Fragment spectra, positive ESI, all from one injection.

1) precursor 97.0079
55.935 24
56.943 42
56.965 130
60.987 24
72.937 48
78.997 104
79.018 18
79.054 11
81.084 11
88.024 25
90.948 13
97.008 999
Reads as inorganic or metal-containing ion. This scan alone may not settle the call. Confidence 0.77. RT = 2.4 min

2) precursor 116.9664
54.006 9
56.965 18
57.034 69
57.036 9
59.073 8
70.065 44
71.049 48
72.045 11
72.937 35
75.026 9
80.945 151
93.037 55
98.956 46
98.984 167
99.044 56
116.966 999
Reads as inorganic or metal-containing ion. Confidence 0.80. RT = 2.2 min

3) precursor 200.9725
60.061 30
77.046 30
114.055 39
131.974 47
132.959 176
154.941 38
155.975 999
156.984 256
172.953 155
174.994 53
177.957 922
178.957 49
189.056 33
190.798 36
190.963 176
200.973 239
Reads as inorganic or metal-containing ion. Confidence 0.80. RT = 2.4 min

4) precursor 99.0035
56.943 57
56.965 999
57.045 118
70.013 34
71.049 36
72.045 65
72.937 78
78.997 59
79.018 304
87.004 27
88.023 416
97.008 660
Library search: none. No formula scored well. RT = 2.3 min

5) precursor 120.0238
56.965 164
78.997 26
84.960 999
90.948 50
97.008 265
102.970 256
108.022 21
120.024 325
Reads as inorganic or metal-containing ion. Confidence 0.80. RT = 2.3 min

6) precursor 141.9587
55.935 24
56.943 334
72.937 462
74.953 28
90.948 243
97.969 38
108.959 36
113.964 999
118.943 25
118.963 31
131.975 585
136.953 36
Reads as inorganic or metal-containing ion. Confidence 0.80. RT = 2.3 min

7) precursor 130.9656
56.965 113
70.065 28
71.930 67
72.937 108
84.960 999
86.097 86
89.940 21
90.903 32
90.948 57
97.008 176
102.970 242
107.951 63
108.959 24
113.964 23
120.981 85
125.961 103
Reads as inorganic or metal-containing ion. Confidence 0.80. RT = 2.4 min

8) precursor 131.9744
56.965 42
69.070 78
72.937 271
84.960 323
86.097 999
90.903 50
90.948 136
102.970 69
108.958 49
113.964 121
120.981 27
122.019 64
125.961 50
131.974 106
Reads as inorganic or metal-containing ion. Confidence 0.80. RT = 2.4 min

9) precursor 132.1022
69.070 88 C5H9+ loss of CH5NO2
72.937 210
84.960 79
86.097 999 C5H12N+ loss of CH2O2
87.100 42
90.904 46
90.948 151
99.003 44
105.004 24
108.958 57
113.964 62
122.019 50
[M+H]+ of C6H13NO2; a weak lead is Isoleucine, CCC(C)C(N)C(=O)O or something close to it. Confidence 0.61. RT = 2.4 min.
Chance of each structure for C6H13NO2 [M+H]+: Isoleucine, CCC(C)C(N)C(=O)O: 61%; Leucine, CC(C)CC(N)C(=O)O: 6%; not listed: 33%

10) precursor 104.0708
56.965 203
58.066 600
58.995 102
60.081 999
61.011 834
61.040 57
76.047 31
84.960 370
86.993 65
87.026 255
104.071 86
C4H10NO2+; most likely C4H9NO2 as [M+H]+. No structure assigned. RT = 2.4 min

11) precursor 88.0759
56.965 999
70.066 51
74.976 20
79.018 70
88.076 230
Ion formula probably C4H10NO+. Some main peaks are unassigned, so the spectrum may be mixed. RT = 2.4 min

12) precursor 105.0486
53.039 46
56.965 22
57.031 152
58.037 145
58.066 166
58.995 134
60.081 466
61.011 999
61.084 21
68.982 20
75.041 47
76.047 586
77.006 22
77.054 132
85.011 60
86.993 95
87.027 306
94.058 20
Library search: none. No formula scored well. Mass differences fit CO to 77.054. RT = 2.3 min

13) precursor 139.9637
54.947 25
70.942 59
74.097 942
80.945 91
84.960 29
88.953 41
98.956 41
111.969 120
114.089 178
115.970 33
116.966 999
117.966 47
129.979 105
Reads as inorganic or metal-containing ion. Confidence 0.80. RT = 2.5 min

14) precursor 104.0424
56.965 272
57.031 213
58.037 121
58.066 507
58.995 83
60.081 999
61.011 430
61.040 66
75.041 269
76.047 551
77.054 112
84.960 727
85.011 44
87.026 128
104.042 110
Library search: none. No formula scored well. Mass differences fit CO to 76.047, CH2O2 to 58.037. RT = 2.3 min

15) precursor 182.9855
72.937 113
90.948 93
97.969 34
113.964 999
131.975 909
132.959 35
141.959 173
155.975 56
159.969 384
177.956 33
Reads as inorganic or metal-containing ion. Confidence 0.80. RT = 2.4 min

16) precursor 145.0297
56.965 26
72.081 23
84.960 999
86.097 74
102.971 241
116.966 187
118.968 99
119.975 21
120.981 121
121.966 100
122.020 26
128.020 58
Reads as inorganic or metal-containing ion. Confidence 0.80. RT = 2.4 min

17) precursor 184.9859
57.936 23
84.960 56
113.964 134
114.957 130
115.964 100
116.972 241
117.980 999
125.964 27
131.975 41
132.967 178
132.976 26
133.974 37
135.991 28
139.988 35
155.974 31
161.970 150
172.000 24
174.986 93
Reads as inorganic or metal-containing ion. Confidence 0.80. RT = 2.4 min

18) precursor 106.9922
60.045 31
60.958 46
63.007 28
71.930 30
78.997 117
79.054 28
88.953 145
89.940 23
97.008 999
Reads as aluminium adduct ion (AlCH4O4+). Confidence 0.80. RT = 2.3 min

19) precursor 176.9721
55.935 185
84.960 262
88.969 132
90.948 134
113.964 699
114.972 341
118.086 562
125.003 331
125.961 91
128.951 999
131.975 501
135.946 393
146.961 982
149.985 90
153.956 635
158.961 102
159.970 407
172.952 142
Reads as inorganic or metal-containing ion. Confidence 0.80. RT = 2.4 min

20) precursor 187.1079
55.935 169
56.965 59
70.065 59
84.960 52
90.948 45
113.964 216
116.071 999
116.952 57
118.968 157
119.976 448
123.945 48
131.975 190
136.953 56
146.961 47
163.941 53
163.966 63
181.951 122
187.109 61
C8H15N2O3+; most likely C8H14N2O3 as [M+H]+. No structure assigned. Some main peaks are unassigned, so the spectrum may be mixed. RT = 2.2 min

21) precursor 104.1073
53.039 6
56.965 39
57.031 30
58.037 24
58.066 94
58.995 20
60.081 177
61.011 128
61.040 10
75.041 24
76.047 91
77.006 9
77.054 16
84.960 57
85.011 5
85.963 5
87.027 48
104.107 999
Likely Choline, C[N+](C)(C)CCO (C5H14NO, [M]+). RT = 2.3 min

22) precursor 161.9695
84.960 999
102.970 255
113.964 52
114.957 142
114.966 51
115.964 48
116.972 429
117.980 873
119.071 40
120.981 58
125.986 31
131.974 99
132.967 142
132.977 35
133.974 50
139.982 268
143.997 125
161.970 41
Reads as inorganic or metal-containing ion. Confidence 0.80. RT = 2.3 min

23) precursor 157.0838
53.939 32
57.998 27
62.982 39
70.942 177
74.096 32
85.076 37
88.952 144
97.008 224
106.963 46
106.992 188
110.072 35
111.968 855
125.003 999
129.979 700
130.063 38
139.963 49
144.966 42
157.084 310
Ion formula probably C6H14NaO3+. This spectrum alone may not be enough to confirm it. Some main peaks are unassigned, so the spectrum may be mixed. RT = 2.4 min

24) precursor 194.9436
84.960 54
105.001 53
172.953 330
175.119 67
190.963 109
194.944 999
Reads as inorganic or metal-containing ion. Confidence 0.65. RT = 2.4 min

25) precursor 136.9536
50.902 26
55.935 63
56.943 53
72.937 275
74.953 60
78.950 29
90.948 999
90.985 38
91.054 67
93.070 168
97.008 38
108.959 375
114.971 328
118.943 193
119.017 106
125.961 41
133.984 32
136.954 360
Reads as inorganic or metal-containing ion. Confidence 0.80. RT = 2.3 min

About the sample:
Run type: pooled QC
Method: positive mode, data-dependent MS2, Q Exactive
Dataset: Metabolomics Workbench ST000288 - GNPS - Metabolomic profiling of AML Cell Lines
Keywords: Metabolomics Workbench, ST000288, In vitro study
